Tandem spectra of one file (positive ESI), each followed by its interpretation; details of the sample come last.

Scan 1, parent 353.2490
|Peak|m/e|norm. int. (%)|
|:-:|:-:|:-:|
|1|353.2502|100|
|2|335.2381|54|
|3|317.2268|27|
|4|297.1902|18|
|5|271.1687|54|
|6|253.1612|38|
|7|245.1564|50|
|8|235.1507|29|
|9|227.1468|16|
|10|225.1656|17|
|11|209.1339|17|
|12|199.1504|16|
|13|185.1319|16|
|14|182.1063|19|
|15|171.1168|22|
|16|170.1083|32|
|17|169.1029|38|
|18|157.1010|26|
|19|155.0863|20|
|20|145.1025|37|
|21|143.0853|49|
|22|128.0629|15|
The ion is C24H33O2+. Likely class: Steroids and steroid derivatives. (p = 1.00). Observed at 3.7 min.
Peaks: 353.2502 C24H33O2+ (precursor); 335.2381 C24H31O+ (H2O lost); 317.2268 C24H29+ (2 H2O lost); 253.1612 C18H21O+; 245.1564 C16H21O2+; 235.1507 C18H19+; 225.1656 C17H21+; 209.1339 C16H17+; 199.1504 C15H19+; 171.1168 C13H15+; 169.1029 C13H13+; 155.0863 C12H11+; 145.1025 C11H13+; 128.0629 C10H8+•

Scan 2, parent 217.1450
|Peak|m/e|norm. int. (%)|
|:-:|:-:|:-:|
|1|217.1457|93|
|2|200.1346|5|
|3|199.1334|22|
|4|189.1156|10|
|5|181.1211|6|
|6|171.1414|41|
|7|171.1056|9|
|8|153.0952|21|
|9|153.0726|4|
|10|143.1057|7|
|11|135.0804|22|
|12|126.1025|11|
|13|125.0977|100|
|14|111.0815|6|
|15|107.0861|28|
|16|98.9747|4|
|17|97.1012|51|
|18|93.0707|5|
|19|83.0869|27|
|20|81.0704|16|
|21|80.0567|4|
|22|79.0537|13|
[M+H]+ of C11H20O4; best candidate, uncertain: azelaic acid monoethyl ester, CCOC(=O)CCCCCCCC(=O)O. (p = 0.53). Observed at 3.7 min.
Possible structures for C11H20O4 [M+H]+ (probability): azelaic acid monoethyl ester, CCOC(=O)CCCCCCCC(=O)O, p=53%; Undecanedioic acid, O=C(O)CCCCCCCCCC(=O)O, p=3%; other, p=44%
Peaks: 217.1457 C11H21O4+ (precursor); 199.1334 C11H19O3+ (H2O lost); 135.0804 C9H11O+ (C2H10O3 lost); 125.0977 C8H13O+ (C3H8O3 lost); 111.0815 C7H11O+; 107.0861 C8H11+; 97.1012 C7H13+; 93.0707 C7H9+; 83.0869 C6H11+; 81.0704 C6H9+; 79.0537 C6H7+

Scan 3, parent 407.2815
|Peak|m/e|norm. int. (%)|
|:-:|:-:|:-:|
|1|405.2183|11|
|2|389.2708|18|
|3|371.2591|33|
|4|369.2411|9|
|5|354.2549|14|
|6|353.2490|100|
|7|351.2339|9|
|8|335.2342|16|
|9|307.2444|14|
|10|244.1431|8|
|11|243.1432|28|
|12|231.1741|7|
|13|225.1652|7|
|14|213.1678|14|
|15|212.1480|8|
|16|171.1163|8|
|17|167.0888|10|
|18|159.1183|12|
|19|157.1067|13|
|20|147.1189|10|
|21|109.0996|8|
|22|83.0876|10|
C24H39O5+; most likely C24H38O5 as [M+H]+. No structure assigned. A better scan would help confirm this. (p = 0.83). Observed at 3.7 min.
Possible structures for C24H38O5 [M+H]+ (probability): 3-alpha-7-beta-12-keto, CC(CCC(=O)O)C1CCC2C3C(O)CC4CC(O)CCC4(C)C3CC(=O)C12C, p=19%; 3alpha,12beta-Dihydroxy-11-oxo-5beta-cholan-24-oic Acid, CC(CCC(=O)O)C1CCC2C3CCC4CC(O)CCC4(C)C3C(=O)C(O)C12C, p=7%; 7-Ketodeoxycholic acid, CC(CCC(=O)O)C1CCC2C3C(=O)CC4CC(O)CCC4(C)C3CC(O)C12C, p=3%; other, p=71%
Peaks: 389.2708 C24H37O4+ (H2O lost); 371.2591 C24H35O3+ (2 H2O lost); 353.2490 C24H33O2+ (3 H2O lost); 307.2444 C23H31+; 159.1183 C12H15+

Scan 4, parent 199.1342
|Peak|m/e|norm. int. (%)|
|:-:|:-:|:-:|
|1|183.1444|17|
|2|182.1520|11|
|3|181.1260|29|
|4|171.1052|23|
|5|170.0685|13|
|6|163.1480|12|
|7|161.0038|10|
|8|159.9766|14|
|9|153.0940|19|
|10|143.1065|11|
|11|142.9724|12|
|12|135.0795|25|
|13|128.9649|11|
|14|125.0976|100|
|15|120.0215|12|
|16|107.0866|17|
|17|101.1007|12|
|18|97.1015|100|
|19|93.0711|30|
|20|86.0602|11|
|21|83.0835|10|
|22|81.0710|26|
C11H19O3+; most likely C11H18O3 as [M+H]+. No structure assigned. (p = 0.81). Observed at 3.7 min.
Possible structures for C11H20O4 [M+H-H2O]+ (probability): azelaic acid monoethyl ester, CCOC(=O)CCCCCCCC(=O)O, p=14%; other, p=86%
Peaks: 125.0976 C8H13O+ (C3H6O2 lost); 107.0866 C8H11+ (C3H8O3 lost); 97.1015 C7H13+; 93.0711 C7H9+; 81.0710 C6H9+

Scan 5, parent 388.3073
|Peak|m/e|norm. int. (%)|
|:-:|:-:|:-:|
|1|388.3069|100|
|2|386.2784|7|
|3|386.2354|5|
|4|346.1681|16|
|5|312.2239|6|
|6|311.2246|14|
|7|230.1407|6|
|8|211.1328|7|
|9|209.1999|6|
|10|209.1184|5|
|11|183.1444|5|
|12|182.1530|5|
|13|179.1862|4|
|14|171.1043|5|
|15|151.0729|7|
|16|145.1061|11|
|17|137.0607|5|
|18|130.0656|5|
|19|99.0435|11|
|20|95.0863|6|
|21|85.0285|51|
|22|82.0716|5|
Tentative composition C21H42NO5+. (p = 0.59). Observed at 3.7 min.
Peaks: 388.3069 C21H42NO5+ (precursor); 311.2246 C18H31O4+ (C3H11NO lost); 230.1407 C11H20NO4+; 209.1184 C12H17O3+; 171.1043 C12H13N+•; 137.0607 C8H9O2+; 130.0656 C9H8N+; 95.0863 C7H11+; 85.0285 C4H5O2+

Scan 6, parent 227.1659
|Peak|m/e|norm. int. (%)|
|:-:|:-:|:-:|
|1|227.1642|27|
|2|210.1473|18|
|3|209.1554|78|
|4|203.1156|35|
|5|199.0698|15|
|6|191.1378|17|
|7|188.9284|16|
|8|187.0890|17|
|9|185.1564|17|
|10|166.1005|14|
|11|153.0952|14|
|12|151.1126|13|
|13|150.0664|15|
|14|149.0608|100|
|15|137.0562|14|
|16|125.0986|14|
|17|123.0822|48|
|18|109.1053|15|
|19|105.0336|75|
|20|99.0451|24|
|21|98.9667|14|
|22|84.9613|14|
Tentative composition C13H23O3+. Much of the strong signal is not assigned to this ion. Observed at 3.7 min.

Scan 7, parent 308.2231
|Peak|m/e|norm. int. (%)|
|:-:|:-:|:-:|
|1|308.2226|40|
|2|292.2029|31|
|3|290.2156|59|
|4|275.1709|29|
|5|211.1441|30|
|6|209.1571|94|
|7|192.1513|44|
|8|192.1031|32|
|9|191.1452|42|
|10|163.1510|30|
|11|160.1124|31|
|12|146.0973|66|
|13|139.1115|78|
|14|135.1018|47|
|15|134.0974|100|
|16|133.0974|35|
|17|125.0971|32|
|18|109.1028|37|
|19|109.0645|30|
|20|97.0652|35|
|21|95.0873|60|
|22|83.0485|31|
C18H30NO3+; most likely C18H29NO3 as [M+H]+. No structure assigned. Observed at 3.7 min.

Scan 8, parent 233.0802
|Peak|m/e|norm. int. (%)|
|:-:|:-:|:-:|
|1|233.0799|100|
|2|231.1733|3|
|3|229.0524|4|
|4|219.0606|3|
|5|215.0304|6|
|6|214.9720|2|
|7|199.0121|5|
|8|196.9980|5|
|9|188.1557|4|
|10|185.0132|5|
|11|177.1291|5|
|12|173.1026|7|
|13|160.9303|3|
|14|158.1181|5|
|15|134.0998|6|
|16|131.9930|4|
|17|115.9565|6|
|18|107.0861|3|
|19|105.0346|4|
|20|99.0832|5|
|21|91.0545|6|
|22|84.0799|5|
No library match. No confident formula. By mass alone: 107.0861 C8H11+, 91.0545 C7H7+. Often a marker: 91.0545 (benzyl or tropylium); isomers are possible. Observed at 3.8 min.

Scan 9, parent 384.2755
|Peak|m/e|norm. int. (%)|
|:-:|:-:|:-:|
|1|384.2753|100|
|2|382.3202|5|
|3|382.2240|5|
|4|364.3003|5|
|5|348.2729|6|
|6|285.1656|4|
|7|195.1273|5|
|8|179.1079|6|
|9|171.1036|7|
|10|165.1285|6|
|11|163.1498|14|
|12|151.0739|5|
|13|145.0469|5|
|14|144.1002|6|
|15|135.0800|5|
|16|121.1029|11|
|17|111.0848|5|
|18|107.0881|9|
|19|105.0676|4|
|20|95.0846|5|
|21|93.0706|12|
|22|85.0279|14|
Tentative composition C21H38NO5+. Observed at 3.8 min.

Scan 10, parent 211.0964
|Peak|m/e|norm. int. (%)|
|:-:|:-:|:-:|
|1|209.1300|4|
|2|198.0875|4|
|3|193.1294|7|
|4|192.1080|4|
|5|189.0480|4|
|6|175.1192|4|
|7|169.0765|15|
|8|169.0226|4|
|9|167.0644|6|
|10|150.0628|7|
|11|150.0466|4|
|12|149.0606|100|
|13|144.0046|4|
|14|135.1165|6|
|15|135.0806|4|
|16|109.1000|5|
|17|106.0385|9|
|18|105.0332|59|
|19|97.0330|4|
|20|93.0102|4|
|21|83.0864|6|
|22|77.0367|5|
C11H15O4+; most likely C11H14O4 as [M+H]+. No structure assigned. A better scan would help confirm this. (p = 0.82). Observed at 3.8 min.
Possible structures for C11H14O4 [M+H]+ (probability): 2-(2-Hydroxyethoxy)ethyl benzoate, O=C(OCCOCCO)c1ccccc1, p=34%; 2-(methoxymethoxy)ethyl benzoate, COCOCCOC(=O)c1ccccc1, p=6%; other, p=60%
Peaks: 149.0606 C9H9O2+ (C2H6O2 lost); 105.0332 C7H5O+; 83.0864 C6H11+

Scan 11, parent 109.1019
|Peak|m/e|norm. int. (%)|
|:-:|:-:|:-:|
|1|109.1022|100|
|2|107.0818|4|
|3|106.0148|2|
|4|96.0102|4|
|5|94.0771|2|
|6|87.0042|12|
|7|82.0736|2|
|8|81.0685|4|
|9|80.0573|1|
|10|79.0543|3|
Tentative composition C8H13+. Observed at 3.8 min.

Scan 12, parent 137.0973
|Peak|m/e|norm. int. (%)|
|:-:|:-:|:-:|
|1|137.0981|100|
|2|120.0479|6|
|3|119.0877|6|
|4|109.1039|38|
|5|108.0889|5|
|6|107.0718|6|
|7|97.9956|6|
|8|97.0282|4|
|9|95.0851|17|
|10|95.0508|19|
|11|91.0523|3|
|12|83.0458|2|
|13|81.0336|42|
The ion is C9H13O+. A better scan would help confirm this. Observed at 3.8 min.

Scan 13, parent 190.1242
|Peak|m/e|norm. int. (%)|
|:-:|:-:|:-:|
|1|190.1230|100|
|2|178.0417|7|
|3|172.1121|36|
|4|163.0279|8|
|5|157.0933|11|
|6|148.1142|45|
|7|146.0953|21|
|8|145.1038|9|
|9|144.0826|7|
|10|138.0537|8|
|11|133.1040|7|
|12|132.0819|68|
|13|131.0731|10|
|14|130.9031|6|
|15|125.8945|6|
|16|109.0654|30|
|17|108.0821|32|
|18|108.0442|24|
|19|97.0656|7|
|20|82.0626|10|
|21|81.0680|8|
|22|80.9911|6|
C12H16NO+; most likely C12H15NO as [M+H]+. No structure assigned. (p = 0.82). Observed at 3.8 min.
Peaks: 190.1230 C12H16NO+ (precursor); 172.1121 C12H14N+ (H2O lost); 144.0826 C10H10N+ (C2H6O lost); 132.0819 C9H10N+ (C3H6O lost); 131.0731 C9H9N+•; 109.0654 C7H9O+ (C5H7N lost); 108.0821 C7H10N+ (C5H6O lost); 108.0442 C6H6NO+ (C6H10 lost); 97.0656 C6H9O+ (C6H7N lost)

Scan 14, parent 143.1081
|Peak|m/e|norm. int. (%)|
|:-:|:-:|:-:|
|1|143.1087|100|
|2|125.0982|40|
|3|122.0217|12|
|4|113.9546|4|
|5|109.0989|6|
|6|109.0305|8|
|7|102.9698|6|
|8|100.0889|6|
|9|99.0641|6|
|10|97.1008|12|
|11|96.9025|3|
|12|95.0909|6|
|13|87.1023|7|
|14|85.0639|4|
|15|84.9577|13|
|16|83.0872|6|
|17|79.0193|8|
Tentative composition C8H15O2+. Observed at 3.8 min.

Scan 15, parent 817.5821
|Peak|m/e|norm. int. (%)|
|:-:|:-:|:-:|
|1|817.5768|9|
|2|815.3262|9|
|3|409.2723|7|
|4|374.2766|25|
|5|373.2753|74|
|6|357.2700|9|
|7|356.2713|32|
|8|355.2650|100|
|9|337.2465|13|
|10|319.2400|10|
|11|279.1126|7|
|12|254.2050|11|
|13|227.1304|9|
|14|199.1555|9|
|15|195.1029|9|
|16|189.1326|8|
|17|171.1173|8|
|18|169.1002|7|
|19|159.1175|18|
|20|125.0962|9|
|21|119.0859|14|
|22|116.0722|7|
The ion is C48H81O10+. A better scan would help confirm this. (p = 0.96). Observed at 3.9 min.
Peaks: 373.2753 C24H37O3+; 356.2713 C24H36O2+•; 355.2650 C24H35O2+; 254.2050 C19H26+•; 227.1304 C12H19O4+; 195.1029 C11H15O3+; 171.1173 C13H15+; 159.1175 C12H15+; 125.0962 C8H13O+; 119.0859 C9H11+

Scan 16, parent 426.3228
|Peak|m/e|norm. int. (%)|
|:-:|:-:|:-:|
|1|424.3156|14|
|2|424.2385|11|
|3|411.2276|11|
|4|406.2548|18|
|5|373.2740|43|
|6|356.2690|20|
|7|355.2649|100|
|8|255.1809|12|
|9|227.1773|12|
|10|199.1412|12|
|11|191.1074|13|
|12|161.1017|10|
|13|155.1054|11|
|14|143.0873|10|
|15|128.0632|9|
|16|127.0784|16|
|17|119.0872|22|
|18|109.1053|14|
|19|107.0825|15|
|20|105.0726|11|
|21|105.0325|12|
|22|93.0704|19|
Tentatively cholic acid, CC(CCC(=O)O)C1CCC2C3C(O)CC4CC(O)CCC4(C)C3CC(O)C12C or a related isomer (C24H40O5, [M+NH4]+). Likely class: Steroids and steroid derivatives. (p = 0.69). Observed at 3.9 min.
Possible structures for C24H40O5 [M+NH4]+ (probability): cholic acid, CC(CCC(=O)O)C1CCC2C3C(O)CC4CC(O)CCC4(C)C3CC(O)C12C, p=15%; 1,3,12-Trihydroxycholan-24-oic acid, CC(CCC(=O)O)C1CCC2C3CCC4CC(O)CC(O)C4(C)C3CC(O)C12C, p=8%; 1beta,3alpha,7alpha-Trihydroxy-5beta-cholan-24-oic Acid, CC(CCC(=O)O)C1CCC2C3C(O)CC4CC(O)CC(O)C4(C)C3CCC12C, p=6%; avicholic acid, CC(CCC(=O)O)C1C(O)CC2C3C(O)CC4CC(O)CCC4(C)C3CCC21C, p=4%; CC(CCC(=O)O)C1CC(O)C2C3CCC4CC(O)CCC4(C)C3C(O)CC12C, p=3%; other, p=64%
Peaks: 373.2740 C24H37O3+ (2 H2O + NH3 lost); 355.2649 C24H35O2+ (H9NO3 lost); 191.1074 C12H15O2+; 143.0873 C11H11+; 119.0872 C9H11+; 93.0704 C7H9+

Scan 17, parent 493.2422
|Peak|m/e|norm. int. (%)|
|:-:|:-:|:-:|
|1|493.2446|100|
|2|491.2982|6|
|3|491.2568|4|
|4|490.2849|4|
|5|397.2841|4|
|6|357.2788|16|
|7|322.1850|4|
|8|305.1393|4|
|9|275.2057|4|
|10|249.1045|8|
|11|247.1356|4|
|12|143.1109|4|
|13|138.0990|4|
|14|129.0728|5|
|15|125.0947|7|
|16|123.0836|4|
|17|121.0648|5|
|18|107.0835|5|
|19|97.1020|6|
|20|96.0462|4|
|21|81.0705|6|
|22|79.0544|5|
Tentative composition C24H38NaO9+. This ion alone may not settle the call. Observed at 4.0 min.

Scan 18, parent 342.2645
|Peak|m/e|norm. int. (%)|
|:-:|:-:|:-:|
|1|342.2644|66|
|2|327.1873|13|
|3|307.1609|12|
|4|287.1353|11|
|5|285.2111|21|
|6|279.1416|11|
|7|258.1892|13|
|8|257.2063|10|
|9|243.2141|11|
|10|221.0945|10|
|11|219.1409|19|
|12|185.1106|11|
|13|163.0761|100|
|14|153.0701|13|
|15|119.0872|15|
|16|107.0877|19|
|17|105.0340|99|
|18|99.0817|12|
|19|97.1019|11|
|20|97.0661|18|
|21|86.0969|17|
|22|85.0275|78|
Tentative composition C19H36NO4+. A better scan would help confirm this. (p = 0.81). Observed at 4.0 min.
Peaks: 342.2644 C19H36NO4+ (precursor); 163.0761 C10H11O2+; 153.0701 C12H9+; 119.0872 C9H11+; 105.0340 C7H5O+; 99.0817 C6H11O+; 97.1019 C7H13+; 97.0661 C6H9O+; 86.0969 C5H12N+

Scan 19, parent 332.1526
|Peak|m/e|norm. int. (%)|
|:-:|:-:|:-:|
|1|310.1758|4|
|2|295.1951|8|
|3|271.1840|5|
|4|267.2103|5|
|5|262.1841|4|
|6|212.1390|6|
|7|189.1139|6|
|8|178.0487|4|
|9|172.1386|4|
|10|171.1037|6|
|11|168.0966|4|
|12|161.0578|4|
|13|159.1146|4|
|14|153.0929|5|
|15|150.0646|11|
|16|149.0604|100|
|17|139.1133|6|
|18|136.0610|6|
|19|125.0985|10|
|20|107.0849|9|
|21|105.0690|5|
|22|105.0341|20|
The ion is C18H22NO5+. A better scan would help confirm this. (p = 0.94). Observed at 4.0 min.
Peaks: 189.1139 C9H17O4+; 171.1037 C9H15O3+; 153.0929 C9H13O2+; 149.0604 C9H9O2+; 139.1133 C9H15O+; 136.0610 C4H10NO4+; 105.0341 C7H5O+

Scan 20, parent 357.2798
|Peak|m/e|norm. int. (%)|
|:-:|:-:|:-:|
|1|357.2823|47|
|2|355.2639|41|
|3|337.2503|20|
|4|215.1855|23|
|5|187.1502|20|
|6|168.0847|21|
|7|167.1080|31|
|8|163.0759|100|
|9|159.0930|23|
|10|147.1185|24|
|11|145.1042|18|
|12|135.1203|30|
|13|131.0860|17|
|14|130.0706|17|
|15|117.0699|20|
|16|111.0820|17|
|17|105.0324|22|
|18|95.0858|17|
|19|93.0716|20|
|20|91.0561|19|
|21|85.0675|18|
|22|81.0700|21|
Tentative composition C24H37O2+. Much of the strong signal is not assigned to this ion. Observed at 4.0 min.

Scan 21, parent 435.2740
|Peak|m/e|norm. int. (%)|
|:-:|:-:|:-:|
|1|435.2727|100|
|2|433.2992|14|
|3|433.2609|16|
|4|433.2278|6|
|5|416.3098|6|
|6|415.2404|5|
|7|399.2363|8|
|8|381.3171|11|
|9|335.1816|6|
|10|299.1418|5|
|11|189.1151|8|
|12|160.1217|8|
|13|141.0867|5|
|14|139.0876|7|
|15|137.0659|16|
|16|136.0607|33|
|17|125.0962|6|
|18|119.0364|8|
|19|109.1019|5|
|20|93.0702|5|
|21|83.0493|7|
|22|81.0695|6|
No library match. No confident formula. By mass alone: 109.1019 C8H13+, 93.0702 C7H9+. Observed at 4.0 min.

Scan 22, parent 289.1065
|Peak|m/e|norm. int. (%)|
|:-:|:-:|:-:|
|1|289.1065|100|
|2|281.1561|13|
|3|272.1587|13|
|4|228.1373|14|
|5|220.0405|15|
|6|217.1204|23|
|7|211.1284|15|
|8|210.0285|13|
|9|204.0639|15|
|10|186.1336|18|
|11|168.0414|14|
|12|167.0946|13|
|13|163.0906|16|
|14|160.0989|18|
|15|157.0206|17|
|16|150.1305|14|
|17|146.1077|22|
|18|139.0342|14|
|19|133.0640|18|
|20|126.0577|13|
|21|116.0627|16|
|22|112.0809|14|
Tentative composition C14H18NaO5+. This ion alone may not settle the call. Much of the strong signal is not assigned to this ion. Observed at 4.0 min.

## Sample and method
Sample origin: Homo sapiens
Mass spectrometer: maXis
Material: stool
Recent antibiotic use: <6 months
Extract: ethanol extraction
Clinical group: rotavirus vaccine non-responder
Study: CMI - UVA Fecal Metabolomics 10.11.2018
Keywords: CMI, GNPS, Fecal, Metabolomics
